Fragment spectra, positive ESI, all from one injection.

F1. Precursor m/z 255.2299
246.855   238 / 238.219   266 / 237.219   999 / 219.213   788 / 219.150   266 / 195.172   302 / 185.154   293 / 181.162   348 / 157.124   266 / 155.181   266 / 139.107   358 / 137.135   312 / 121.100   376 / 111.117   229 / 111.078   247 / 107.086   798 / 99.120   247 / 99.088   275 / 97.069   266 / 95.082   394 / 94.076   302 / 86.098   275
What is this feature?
Losses from the precursor: H2O to 237.219. Fragments with one fitting formula: 111.117 C8H15+. Formula: undetermined. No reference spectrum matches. Retention time: 7.2 min.

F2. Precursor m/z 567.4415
567.445   999 <C30H63O9+ precursor> / 556.010   100 / 479.400   105 <C26H55O7+ (C4H8O2 lost)> / 435.332   92 <C23H47O7+ (C7H16O2 lost)> / 372.232   89 / 371.228   580 <C16H35O9+ (C14H28 lost)> / 329.300   275 / 285.278   313 <C18H37O2+> / 283.172   157 / 265.163   130 <C12H25O6+> / 241.264   86 / 239.145   143 <C17H19O+> / 233.174   149 <C12H25O4+> / 221.137   135 <C10H21O5+> / 177.112   448 <C8H17O4+> / 161.115   127 / 133.087   718 <C6H13O3+> / 125.131   89 <C9H17+> / 117.089   270 / 111.114   81 / 99.117   194 <C7H15+> / 89.060   583 <C4H9O2+>
Best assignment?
Ion formula probably C30H63O9+. A better scan would help confirm this. Retention time: 7.3 min.
Ranked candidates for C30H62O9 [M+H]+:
  CCCCCCCCCCCCCCOCCOCCOCCOCCOCCOCCOCCOCCO (0.28)
  CC(C)(C)OCCCCCCCCCCCCOCCOCCOCCOCCOCCOCCOCCO (0.04)
  none of these (0.68)

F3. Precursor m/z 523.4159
523.421   871 <C28H59O8+ precursor> / 479.398   430 <C26H55O7+ (C2H4O lost)> / 330.307   180 / 329.306   157 <C20H41O3+ (C8H18O5 lost)> / 328.208   349 / 327.203   999 <C14H31O8+ (C14H28 lost)> / 327.160   151 / 285.282   575 <C18H37O2+> / 283.183   215 / 243.176   157 <C17H23O+> / 221.141   238 / 197.225   168 <C14H29+> / 177.112   685 / 161.116   197 <C8H17O3+> / 155.186   209 / 133.085   656 / 127.153   168 / 117.089   180 <C6H13O2+> / 115.113   186 <C7H15O+> / 111.121   174 / 90.064   192 / 89.060   383
What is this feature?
Ion C28H59O8+, likely [M+H]+ of C28H58O8; structure open. Retention time: 7.3 min.
Ranked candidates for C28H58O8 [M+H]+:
  CCCCCCCCCCCCCCOCCOCCOCCOCCOCCOCCOCCO (0.45)
  none of these (0.55)

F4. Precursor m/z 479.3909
479.397   999 <C26H55O7+ precursor> / 435.374   250 / 433.730   171 / 373.329   140 <C22H45O4+ (C4H10O3 lost)> / 315.182   158 / 286.278   177 / 286.193   158 / 284.173   231 / 283.175   798 <C12H27O7+ (C14H28 lost)> / 241.256   195 / 241.227   134 / 239.148   165 <C10H23O6+> / 221.138   256 / 198.230   134 / 197.224   341 <C14H29+> / 177.110   457 / 139.157   140 / 133.086   646 / 125.129   195 / 117.091   195 <C6H13O2+> / 89.059   603 / 83.085   158 <C6H11+>
Best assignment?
Ion formula probably C26H55O7+. Retention time: 7.3 min.
Ranked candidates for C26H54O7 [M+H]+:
  3,6,9,12,15,18-Hexaoxadotriacontan-1-ol, CCCCCCCCCCCCCCOCCOCCOCCOCCOCCOCCO (0.38)
  CC(C)(C)OCCCCCCCCCCCCOCCOCCOCCOCCOCCO (0.03)
  none of these (0.59)

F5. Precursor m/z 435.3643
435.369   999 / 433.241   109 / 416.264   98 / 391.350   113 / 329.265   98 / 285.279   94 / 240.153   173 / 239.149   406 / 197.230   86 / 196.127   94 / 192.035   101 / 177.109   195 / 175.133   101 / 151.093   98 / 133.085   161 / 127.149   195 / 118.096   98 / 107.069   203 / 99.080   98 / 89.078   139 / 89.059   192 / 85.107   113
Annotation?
Ion formula probably C24H51O6+. A better scan would help confirm this. Retention time: 7.3 min.

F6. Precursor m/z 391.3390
391.339   999 <C22H47O5+ precursor> / 347.318   131 <C20H43O4+ (C2H4O lost)> / 224.062   147 / 223.070   179 / 197.222   158 / 196.130   121 / 195.124   931 <C8H19O5+ (C14H28 lost)> / 195.093   142 / 195.027   131 / 177.109   505 / 175.140   189 / 175.100   152 / 159.135   158 / 151.092   126 / 141.165   168 <C10H21+> / 133.085   552 / 125.138   189 / 117.090   147 <C6H13O2+> / 115.116   158 / 99.116   121 <C7H15+> / 97.102   210 <C7H13+> / 89.060   599
What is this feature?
Ion C22H47O5+, likely [M+H]+ of C22H46O5; structure open. A better scan would help confirm this. Retention time: 7.4 min.
Ranked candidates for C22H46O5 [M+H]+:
  2-[2-[2-(2-tetradecoxyethoxy)ethoxy]ethoxy]ethanol, CCCCCCCCCCCCCCOCCOCCOCCOCCO (0.26)
  1-[2-[2-[2-(2-hexoxyethoxy)ethoxy]ethoxy]ethoxy]octane, CCCCCCCCOCCOCCOCCOCCOCCCCCC (0.06)
  2-[2-[2-(2-tetradecan-6-yloxyethoxy)ethoxy]ethoxy]ethanol, CCCCCCCCC(CCCCC)OCCOCCOCCOCCO (0.06)
  1-[2-[2-[2-(2-heptoxyethoxy)ethoxy]ethoxy]ethoxy]heptane, CCCCCCCOCCOCCOCCOCCOCCCCCCC (0.05)
  2-[2-[2-(2-tetradecan-7-yloxyethoxy)ethoxy]ethoxy]ethanol, CCCCCCCC(CCCCCC)OCCOCCOCCOCCO (0.04)
  none of these (0.53)

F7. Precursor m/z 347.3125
347.313   561 <C20H43O4+ precursor> / 313.289   71 / 285.274   313 / 173.148   160 / 165.073   160 / 157.122   242 <C9H17O2+ (C11H26O2 lost)> / 155.144   183 <C10H19O+ (C10H24O3 lost)> / 152.098   254 / 152.063   47 / 151.096   999 <C6H15O4+ (C14H28 lost)> / 151.053   136 / 142.169   160 / 133.087   242 / 127.149   59 <C9H19+> / 125.131   136 <C9H17+> / 113.056   213 / 111.114   136 / 107.071   106 <C4H11O3+> / 97.104   142 / 89.059   561 / 85.103   183 <C6H13+>
Identity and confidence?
Ion formula probably C20H43O4+. Retention time: 7.4 min.
Ranked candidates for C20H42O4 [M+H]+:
  2-[2-(2-tetradecoxyethoxy)ethoxy]ethanol, CCCCCCCCCCCCCCOCCOCCOCCO (0.44)
  none of these (0.56)

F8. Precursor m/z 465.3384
425.315   53 <C21H45O8+ (C3H4 lost)> / 387.391   57 / 349.257   185 <C18H37O6+ (C6H12O2 lost)> / 309.222   116 / 293.225   51 / 291.218   102 <C15H31O5+ (C9H18O3 lost)> / 273.200   53 / 251.174   57 / 233.173   262 <C12H25O4+> / 233.139   51 <C11H21O5+> / 175.132   559 <C9H19O3+> / 173.122   56 / 158.125   64 / 157.147   57 / 157.121   519 <C9H17O2+> / 133.088   87 / 118.094   70 / 117.090   999 <C6H13O2+> / 115.074   368 <C6H11O2+> / 101.086   62 / 100.083   54 / 99.080   479 <C6H11O+>
Identity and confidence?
Ion C24H49O8+, likely [M+H]+ of C24H48O8; structure open. Retention time: 7.4 min.
Ranked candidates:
  PPG (8), CC(O)COC(C)COC(C)COC(C)COC(C)COC(C)COC(C)COC(C)CO as [M+H-H2O]+ (0.16)
  1,5,9,13,17,21,25,29-octaoxacyclodotriacontane, C1COCCCOCCCOCCCOCCCOCCCOCCCOCCCOC1 as [M+H]+ (0.04)
  none of these (0.80)

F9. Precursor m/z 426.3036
407.298   26 / 367.271   32 / 349.261   55 <C18H37O6+ (C2H7NO2 lost)> / 291.216   147 <C15H31O5+ (C5H13NO3 lost)> / 251.184   25 / 234.181   32 / 233.175   245 <C12H25O4+ (C8H19NO4 lost)> / 231.195   56 <C13H27O3+ (C7H17NO5 lost)> / 176.137   76 / 175.133   525 <C9H19O3+> / 174.156   55 / 173.154   329 <C10H21O2+> / 159.139   35 / 135.102   34 / 118.094   99 / 117.091   999 <C6H13O2+> / 116.116   65 / 115.112   502 <C7H15O+> / 115.076   67 <C6H11O2+> / 101.097   63 <C6H13O+> / 99.081   58 <C6H11O+> / 81.032   66 <C5H5O+>
What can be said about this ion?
Ion formula probably C20H44NO8+. Retention time: 7.5 min.

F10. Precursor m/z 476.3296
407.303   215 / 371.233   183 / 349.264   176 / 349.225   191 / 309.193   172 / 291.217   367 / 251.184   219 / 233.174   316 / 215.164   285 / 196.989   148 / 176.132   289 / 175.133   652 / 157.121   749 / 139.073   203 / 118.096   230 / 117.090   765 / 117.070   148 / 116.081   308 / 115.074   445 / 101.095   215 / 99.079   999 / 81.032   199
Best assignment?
Formula: undetermined. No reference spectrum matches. Retention time: 7.5 min.

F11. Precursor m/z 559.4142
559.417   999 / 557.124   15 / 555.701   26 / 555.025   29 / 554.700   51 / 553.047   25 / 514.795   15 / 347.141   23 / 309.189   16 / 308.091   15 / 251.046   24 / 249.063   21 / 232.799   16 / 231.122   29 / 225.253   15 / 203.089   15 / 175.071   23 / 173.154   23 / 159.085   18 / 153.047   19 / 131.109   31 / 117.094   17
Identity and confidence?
Composition C29H60NaO8+; not identified further. This ion alone may not settle the call. Retention time: 7.6 min.

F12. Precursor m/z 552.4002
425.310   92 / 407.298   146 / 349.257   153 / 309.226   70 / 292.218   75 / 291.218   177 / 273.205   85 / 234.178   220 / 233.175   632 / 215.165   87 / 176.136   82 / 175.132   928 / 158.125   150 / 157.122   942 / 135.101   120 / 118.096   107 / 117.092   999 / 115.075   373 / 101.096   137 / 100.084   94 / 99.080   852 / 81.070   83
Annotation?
Fragments with one fitting formula: 135.101 C6H15O3+. Ranked ion formulas (unconfirmed): C30H54N3O6+ 0.39. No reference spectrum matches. Retention time: 8.0 min.

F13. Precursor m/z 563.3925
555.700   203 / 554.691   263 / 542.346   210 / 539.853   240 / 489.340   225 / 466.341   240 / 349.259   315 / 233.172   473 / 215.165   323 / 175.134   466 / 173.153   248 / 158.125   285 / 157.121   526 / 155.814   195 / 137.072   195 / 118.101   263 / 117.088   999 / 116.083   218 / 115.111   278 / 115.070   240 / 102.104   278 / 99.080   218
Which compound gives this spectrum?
Fragments with one fitting formula: 102.104 C4H12N3+. Formula: undetermined. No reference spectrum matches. Retention time: 8.1 min.

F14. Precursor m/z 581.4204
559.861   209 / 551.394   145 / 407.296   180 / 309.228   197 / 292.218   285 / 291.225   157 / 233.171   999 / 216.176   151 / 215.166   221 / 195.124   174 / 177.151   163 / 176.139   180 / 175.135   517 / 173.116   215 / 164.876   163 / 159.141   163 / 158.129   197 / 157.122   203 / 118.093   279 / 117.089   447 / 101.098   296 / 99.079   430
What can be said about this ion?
Composition C30H61O10+; not identified further. A better scan would help confirm this. Much of the strong signal is not assigned to this ion. Retention time: 8.2 min.

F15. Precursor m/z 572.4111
466.344   59 / 367.264   79 / 349.259   87 <C18H37O6+> / 292.220   66 / 291.217   262 <C15H31O5+> / 289.238   65 <C16H33O4+> / 234.179   128 / 233.174   522 <C12H25O4+> / 232.191   67 <C12H26NO3+> / 231.195   121 <C13H27O3+> / 176.133   78 / 175.132   733 <C9H19O3+> / 174.158   79 / 173.152   999 <C10H21O2+> / 118.094   87 / 117.091   659 <C6H13O2+> / 116.116   87 / 115.111   816 <C7H15O+> / 115.076   165 <C6H11O2+> / 101.096   153 <C6H13O+> / 99.080   72 <C6H11O+> / 81.032   80
Best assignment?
Ion formula probably C31H58NO8+. This spectrum alone may not be enough to confirm it. Retention time: 8.6 min.

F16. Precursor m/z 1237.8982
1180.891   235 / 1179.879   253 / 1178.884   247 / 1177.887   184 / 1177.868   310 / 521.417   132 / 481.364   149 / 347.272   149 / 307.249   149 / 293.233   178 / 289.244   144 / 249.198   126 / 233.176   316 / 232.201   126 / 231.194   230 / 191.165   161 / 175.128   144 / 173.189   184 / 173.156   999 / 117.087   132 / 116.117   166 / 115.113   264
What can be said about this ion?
Losses from the precursor: C2H4O2 to 1177.887. Fragments with one fitting formula: 173.189 C11H25O+, 116.117 C5H14N3+. Formula: undetermined. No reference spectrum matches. Retention time: 8.6 min.

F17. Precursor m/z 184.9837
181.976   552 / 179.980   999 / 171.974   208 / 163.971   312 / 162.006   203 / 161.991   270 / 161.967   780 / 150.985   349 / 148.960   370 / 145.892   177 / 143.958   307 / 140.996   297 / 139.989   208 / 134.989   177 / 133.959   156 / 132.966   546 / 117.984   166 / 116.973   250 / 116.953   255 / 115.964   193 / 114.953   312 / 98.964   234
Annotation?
Likely inorganic or metal-containing ion. A better scan would help confirm this. Retention time: 10.0 min.

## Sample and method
Species: Homo sapiens
MS platform: maXis
Preparation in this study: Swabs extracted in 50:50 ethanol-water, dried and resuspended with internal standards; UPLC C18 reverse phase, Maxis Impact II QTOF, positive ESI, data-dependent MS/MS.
This injection: time: Week 4; method: reverse phase C18, positive ESI, Maxis Impact II; clinical group: healthy; material: skin swab, armpit
Project: Lululemon clothes study
